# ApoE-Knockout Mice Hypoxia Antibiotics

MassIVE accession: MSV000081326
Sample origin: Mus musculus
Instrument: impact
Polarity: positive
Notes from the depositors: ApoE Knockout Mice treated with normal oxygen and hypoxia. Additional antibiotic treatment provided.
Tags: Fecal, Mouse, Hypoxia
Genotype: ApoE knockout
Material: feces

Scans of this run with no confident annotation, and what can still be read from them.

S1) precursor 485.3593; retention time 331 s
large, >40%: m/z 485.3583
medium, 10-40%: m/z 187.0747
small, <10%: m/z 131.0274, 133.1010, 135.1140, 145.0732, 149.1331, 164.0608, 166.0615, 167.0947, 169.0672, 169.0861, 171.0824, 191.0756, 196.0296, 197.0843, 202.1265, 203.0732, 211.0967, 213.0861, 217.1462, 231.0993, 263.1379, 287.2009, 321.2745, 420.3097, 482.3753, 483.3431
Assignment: Ion formula C29H50NaO4+; adduct and structure open. Another ion of the same compound would help confirm this.

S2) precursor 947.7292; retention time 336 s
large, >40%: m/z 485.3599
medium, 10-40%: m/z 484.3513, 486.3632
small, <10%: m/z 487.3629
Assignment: Best ion formula, uncertain: C58H100NaO8+. Another ion of the same compound would help confirm this. Confidence 0.71.

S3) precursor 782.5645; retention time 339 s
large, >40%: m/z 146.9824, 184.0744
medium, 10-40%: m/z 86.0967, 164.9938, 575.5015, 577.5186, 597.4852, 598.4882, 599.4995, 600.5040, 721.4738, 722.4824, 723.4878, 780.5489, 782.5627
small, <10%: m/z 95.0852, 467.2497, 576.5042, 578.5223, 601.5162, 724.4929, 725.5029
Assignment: Probably PC 34:1, C42H82NO8P, as [M+Na]+. Confidence 0.86.
Peaks: 86.0967 = C5H12N+; 95.0852 = C7H11+; 146.9824 = C2H5NaO4P+; 782.5627 = precursor

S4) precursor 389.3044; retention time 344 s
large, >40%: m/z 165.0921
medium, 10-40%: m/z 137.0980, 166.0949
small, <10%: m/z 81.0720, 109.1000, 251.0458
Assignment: Ion C25H41O3+, likely [M+H]+ of C25H40O3; structure open. Likely class: Benzopyrans. Confidence 0.85.
Ranked candidates for C25H40O3 [M+H]+: 0.45 CC(=O)C(C)CCCC(C)CCCC1(C)CCc2c(C)c(O)c(C)c(C)c2O1; 0.04 CCCCCCCCCCC1(C)CCc2c(C)c(OC(C)=O)c(C)c(C)c2O1; 0.03 Cc1c(C)c2c(c(C)c1O)CCC(C)(CCCC(C)CCCC(C)CC=O)O2 (in silico); 0.48 something else
Peaks: 109.1000 = C8H13+; 137.0980 = C9H13O+; 165.0921 = C10H13O2+

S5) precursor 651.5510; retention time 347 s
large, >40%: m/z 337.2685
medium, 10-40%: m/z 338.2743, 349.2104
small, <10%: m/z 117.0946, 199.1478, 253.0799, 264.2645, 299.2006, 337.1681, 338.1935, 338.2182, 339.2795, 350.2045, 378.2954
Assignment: Ion formula C38H76NaO6+; adduct and structure open. This scan alone may not settle the call.

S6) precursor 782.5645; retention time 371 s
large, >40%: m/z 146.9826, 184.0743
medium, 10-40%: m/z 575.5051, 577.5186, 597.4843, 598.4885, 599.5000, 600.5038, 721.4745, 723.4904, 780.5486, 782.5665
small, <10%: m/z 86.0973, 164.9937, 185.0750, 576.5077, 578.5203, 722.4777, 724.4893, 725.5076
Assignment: Best ion formula, uncertain: C44H81NO8P+. Likely class: Glycerophospholipids. Confidence 0.70.
Peaks: 86.0973 = C5H12N+; 164.9937 = C4H6O5P+; 184.0743 = C5H15NO4P+; 575.5051 = C37H67O4+; 576.5077 = C33H71NO4P+; 577.5186 = C37H69O4+; 724.4893 = C40H71NO8P+ (C4H10 lost); 725.5076 = C41H74O8P+ (C3H7N lost); 782.5665 = precursor

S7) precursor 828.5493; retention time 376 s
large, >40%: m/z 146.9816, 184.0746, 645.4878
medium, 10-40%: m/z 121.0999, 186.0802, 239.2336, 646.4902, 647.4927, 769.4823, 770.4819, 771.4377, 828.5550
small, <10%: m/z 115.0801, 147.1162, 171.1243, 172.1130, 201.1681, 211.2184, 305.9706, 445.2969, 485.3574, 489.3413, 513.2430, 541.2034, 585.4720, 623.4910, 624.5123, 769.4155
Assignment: Best ion formula, uncertain: C46H80NNaO8P+. Confidence 0.56.
Peaks: 146.9816 = C2H5NaO4P+; 172.1130 = C12H14N+; 769.4823 = C43H71NaO8P+ (C3H9N lost); 770.4819 = C42H70NNaO8P+ (C4H10 lost); 828.5550 = precursor

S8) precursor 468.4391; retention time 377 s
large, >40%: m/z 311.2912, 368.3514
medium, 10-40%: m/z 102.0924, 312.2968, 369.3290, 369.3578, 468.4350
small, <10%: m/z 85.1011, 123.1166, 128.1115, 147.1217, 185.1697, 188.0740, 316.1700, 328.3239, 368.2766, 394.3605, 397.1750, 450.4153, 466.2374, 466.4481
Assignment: [M+H]+ of C29H57NO3; probably CCCCCCCCCCCCCCCCCC(=O)OCCN1C(C)(C)CC(O)CC1(C)C or a near isomer. Likely class: Fatty Acyls. This scan alone may not settle the call. Confidence 0.71.
Ranked candidates for C29H57NO3 [M+H]+: 0.71 CCCCCCCCCCCCCCCCCC(=O)OCCN1C(C)(C)CC(O)CC1(C)C; 0.29 something else
Peaks: 85.1011 = C6H13+; 102.0924 = C5H12NO+; 123.1166 = C9H15+; 328.3239 = C20H42NO2+ (C9H16O lost); 368.3514 = C23H46NO2+ (C6H12O lost)

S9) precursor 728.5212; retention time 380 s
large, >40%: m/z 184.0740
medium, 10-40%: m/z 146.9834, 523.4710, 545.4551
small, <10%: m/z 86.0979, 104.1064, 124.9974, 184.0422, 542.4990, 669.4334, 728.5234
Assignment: Best ion formula, uncertain: C38H76NNaO8P+. Likely class: Glycerophospholipids. Confidence 0.87.
Peaks: 86.0979 = C5H12N+; 104.1064 = C5H14NO+; 728.5234 = precursor

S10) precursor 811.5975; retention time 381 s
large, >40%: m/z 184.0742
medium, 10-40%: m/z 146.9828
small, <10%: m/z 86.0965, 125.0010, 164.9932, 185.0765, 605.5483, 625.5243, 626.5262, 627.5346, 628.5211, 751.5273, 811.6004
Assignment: A weak lead: PC 38:4, C46H84NO8P, [M+H]+. What was isolated is the M+1 isotope of that ion. Confidence 0.68.

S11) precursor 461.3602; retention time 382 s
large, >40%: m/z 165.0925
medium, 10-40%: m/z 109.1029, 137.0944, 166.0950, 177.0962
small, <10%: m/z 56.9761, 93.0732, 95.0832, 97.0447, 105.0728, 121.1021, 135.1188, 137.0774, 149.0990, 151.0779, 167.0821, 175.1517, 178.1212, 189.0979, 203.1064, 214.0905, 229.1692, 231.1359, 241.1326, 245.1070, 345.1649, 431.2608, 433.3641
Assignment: Best ion formula, uncertain: C29H49O4+. Confidence 0.59.
Ranked candidates for C29H48O4 [M+H]+: 0.44 13'-carboxy-alpha-tocopherol, Cc1c(C)c2c(c(C)c1O)CCC(C)(CCCC(C)CCCC(C)CCCC(C)C(=O)O)O2; 0.56 something else
Peaks: 109.1029 = C8H13+; 121.1021 = C9H13+; 165.0925 = C10H13O2+; 203.1064 = C13H15O2+

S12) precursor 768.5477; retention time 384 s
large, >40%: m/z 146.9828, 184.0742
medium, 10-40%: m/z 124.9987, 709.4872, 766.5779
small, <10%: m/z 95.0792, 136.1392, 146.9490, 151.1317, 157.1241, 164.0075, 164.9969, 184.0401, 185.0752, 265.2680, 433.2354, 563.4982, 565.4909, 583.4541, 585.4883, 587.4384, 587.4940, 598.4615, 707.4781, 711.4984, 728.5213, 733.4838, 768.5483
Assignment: Best ion formula, uncertain: C43H79NO8P+.
Peaks: 124.9987 = C2H6O4P+; 146.9490 = C3O5P+; 157.1241 = C9H17O2+; 184.0401 = C11H6NO2+; 184.0742 = C5H15NO4P+; 433.2354 = C21H38O7P+; 585.4883 = C38H65O4+ (C5H14NO4P lost); 598.4615 = C34H65NO5P+ (C9H14O3 lost); 709.4872 = C40H70O8P+ (C3H9N lost); 711.4984 = C40H72O8P+ (C3H7N lost); 728.5213 = C40H75NO8P+ (C3H4 lost); 768.5483 = precursor

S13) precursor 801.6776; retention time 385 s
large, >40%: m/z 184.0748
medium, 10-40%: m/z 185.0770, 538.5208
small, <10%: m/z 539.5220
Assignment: Best ion formula, uncertain: C46H94N2O6P+. Confidence 0.56.
Peaks: 538.5208 = C34H68NO3+

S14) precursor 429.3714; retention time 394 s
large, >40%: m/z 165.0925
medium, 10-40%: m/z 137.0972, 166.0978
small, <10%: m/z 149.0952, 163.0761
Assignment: Ion C29H49O2+, likely [M+H]+ of C29H48O2; structure open. Likely class: Prenol lipids. Confidence 0.81.
Ranked candidates for C29H48O2 [M+H]+: 0.19 Cc1c(C)c2c(c(C)c1O)CCC(C)(C=CCC(C)CCCC(C)CCCC(C)C)O2; 0.05 Cc1c(C)c2c(c(C)c1O)CCC(C)(CCCC(C)CCCC(C)CCC1CC1C)O2; 0.04 C=C(C)C(CCC(C)CCCC(C)C)CCC1(C)CCc2c(C)c(O)c(C)c(C)c2O1; 0.03 CCCCCCCCCCCCCC=CCC1(C)CCc2c(C)c(O)c(C)c(C)c2O1; 0.69 something else
Peaks: 137.0972 = C9H13O+; 149.0952 = C10H13O+; 163.0761 = C10H11O2+; 165.0925 = C10H13O2+

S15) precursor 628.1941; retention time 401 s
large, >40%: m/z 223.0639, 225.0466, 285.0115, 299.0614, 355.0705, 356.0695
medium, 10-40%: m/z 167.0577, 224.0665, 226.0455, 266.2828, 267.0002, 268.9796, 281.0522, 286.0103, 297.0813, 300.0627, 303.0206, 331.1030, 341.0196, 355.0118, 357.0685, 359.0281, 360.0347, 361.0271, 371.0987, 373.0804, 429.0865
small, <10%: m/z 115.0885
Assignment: Low-mass fragments fit 115.0885 C5H11N2O+.
